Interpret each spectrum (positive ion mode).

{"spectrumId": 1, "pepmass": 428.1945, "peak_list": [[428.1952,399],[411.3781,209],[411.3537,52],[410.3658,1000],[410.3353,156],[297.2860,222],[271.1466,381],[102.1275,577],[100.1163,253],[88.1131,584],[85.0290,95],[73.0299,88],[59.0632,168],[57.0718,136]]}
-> Small ions: 102.1275 C6H16N+, 88.1131 C5H14N+, 85.0290 C4H5O2+. It comes off at 4.6 min.

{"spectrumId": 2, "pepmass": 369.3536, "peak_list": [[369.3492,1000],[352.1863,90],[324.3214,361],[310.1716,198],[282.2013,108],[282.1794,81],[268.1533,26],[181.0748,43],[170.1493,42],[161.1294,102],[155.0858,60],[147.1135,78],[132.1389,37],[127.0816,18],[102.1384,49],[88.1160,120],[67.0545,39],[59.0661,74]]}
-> Small ions: 155.0858 C12H11+, 132.1389 C7H18NO+, 67.0545 C5H7+. It comes off at 4.9 min.

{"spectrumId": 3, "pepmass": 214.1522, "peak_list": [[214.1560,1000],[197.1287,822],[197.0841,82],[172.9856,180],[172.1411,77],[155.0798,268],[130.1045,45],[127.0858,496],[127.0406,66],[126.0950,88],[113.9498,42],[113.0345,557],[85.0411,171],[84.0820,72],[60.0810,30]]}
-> Likely formula C10H19N3O2 ([M+H]+, ion C10H20N3O2+). It comes off at 5.0 min.
Peak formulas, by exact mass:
m/z 84.0820 C5H10N+
m/z 113.0345 C4H5N2O2+
m/z 127.0858 C6H11N2O+ (loss of C4H9NO)
m/z 197.1287 C10H17N2O2+ (loss of NH3)
m/z 214.1560 C10H20N3O2+ (precursor)

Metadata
Organism: Mus musculus
Run details: genotype: db/m; enos background: +/+; material: sciatic nerve; health: control
Project: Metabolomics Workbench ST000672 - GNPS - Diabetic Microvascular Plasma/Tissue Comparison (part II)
